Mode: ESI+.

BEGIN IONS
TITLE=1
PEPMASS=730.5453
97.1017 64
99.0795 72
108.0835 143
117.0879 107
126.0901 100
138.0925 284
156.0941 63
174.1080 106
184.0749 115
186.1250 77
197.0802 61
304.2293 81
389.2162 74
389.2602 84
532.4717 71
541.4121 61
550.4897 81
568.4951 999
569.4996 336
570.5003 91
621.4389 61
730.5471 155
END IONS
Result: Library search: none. No formula scored well. By mass alone: 97.1017 C7H13+. It comes off at 8.2 min.

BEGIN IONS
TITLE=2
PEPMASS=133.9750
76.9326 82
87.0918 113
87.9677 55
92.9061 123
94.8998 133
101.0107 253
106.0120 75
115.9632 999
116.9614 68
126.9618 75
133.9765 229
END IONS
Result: Reads as inorganic or metal-containing ion. It comes off at 7.8 min.

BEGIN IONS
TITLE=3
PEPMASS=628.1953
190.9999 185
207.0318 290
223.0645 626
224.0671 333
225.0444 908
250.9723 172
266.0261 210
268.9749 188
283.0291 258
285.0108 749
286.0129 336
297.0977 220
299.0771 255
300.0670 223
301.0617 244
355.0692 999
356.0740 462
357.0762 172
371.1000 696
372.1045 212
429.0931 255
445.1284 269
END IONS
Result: Reads as siloxane background ion. A better scan would help confirm this. It comes off at 7.9 min.

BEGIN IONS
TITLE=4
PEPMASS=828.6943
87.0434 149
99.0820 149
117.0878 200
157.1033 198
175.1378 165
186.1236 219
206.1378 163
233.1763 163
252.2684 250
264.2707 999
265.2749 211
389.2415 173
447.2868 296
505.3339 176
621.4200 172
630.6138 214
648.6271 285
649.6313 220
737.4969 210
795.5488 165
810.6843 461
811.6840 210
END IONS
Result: Best ion formula, uncertain: C48H94NO9+. It comes off at 8.9 min.

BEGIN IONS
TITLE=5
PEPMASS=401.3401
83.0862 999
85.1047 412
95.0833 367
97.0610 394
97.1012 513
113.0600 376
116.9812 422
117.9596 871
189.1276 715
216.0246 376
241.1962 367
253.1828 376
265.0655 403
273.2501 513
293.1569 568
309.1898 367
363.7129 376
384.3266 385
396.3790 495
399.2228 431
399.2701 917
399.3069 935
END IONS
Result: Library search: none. No formula scored well. By mass alone: 113.0600 C6H9O2+, 97.1012 C7H13+. It comes off at 7.8 min.

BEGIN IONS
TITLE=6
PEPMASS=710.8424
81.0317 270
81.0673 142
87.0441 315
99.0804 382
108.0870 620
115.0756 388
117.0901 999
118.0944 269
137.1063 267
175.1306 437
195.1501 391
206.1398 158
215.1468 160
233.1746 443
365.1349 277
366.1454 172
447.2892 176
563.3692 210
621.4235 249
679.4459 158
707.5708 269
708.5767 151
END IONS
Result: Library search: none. No formula scored well. By mass alone: 115.0756 C6H11O2+, 99.0804 C6H11O+, 87.0441 C4H7O2+. It comes off at 9.7 min.

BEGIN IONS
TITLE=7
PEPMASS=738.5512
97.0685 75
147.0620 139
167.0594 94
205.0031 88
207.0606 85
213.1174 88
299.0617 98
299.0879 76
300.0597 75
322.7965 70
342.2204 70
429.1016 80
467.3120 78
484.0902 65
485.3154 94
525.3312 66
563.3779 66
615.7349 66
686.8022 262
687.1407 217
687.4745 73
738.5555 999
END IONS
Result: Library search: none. No formula scored well. It comes off at 8.7 min.

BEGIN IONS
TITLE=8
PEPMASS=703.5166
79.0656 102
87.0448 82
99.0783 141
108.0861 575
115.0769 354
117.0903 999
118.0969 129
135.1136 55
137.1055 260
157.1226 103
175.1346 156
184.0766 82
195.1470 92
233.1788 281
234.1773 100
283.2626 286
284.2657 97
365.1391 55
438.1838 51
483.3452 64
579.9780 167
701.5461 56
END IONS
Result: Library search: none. No formula scored well. By mass alone: 157.1226 C9H17O2+, 118.0969 C4H12N3O+. It comes off at 9.5 min.

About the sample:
Species: Homo sapiens
Mass spectrometer: maXis
Recent antibiotic use: <6 months
Extract: ethanol extraction
Material: stool
Project: CMI - UVA Fecal Metabolomics 10.11.2018
